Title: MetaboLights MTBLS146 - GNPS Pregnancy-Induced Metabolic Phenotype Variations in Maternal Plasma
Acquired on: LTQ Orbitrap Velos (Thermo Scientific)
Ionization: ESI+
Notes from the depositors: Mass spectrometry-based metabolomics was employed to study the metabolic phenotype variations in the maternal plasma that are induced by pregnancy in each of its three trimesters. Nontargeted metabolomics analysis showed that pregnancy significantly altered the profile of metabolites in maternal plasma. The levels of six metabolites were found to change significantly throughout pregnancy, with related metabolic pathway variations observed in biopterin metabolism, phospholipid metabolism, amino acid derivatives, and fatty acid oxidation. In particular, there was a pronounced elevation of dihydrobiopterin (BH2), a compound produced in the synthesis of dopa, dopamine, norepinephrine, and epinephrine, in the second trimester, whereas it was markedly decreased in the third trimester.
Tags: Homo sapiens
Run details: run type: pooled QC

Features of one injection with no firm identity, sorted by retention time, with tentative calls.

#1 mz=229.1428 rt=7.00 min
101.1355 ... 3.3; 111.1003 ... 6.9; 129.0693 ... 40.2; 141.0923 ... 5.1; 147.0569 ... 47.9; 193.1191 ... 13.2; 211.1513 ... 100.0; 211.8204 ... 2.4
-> Composition C12H21O4+; not identified further. This scan alone may not settle the call. Some main peaks are unassigned, so the spectrum may be mixed.

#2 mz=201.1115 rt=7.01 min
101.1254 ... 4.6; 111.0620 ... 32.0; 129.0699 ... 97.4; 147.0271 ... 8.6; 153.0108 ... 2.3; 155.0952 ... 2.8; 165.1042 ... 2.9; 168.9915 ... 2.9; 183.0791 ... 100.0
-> Best ion formula, uncertain: C10H17O4+. This scan alone may not settle the call. Some main peaks are unassigned, so the spectrum may be mixed.

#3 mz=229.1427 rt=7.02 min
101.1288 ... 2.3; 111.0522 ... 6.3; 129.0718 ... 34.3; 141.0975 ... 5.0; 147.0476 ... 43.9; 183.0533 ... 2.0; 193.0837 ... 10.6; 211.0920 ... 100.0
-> Best ion formula, uncertain: C12H21O4+. This scan alone may not settle the call. Some main peaks are unassigned, so the spectrum may be mixed.

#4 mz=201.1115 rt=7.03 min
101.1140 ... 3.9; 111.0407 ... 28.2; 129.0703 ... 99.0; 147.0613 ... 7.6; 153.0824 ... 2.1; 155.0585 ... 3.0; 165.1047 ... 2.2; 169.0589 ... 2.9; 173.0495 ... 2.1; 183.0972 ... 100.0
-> Best ion formula, uncertain: C10H17O4+. This scan alone may not settle the call.

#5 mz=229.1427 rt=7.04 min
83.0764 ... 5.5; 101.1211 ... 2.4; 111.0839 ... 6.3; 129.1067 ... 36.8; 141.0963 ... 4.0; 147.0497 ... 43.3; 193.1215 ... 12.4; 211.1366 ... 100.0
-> Best ion formula, uncertain: C12H21O4+. Some main peaks are unassigned, so the spectrum may be mixed.

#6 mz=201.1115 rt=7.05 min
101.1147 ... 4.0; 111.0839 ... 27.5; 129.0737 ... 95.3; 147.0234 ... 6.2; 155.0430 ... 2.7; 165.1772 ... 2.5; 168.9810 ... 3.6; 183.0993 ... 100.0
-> Best ion formula, uncertain: C10H17O4+. This scan alone may not settle the call. Some main peaks are unassigned, so the spectrum may be mixed.

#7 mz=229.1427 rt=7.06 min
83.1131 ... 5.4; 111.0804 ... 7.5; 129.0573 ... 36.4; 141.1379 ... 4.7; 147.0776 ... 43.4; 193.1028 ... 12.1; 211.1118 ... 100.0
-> Best ion formula, uncertain: C12H21O4+. This scan alone may not settle the call. Some main peaks are unassigned, so the spectrum may be mixed.

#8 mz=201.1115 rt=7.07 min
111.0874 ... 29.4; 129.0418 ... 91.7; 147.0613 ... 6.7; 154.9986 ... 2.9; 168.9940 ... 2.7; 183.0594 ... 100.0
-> Best ion formula, uncertain: C10H17O4+. This scan alone may not settle the call. Some main peaks are unassigned, so the spectrum may be mixed.
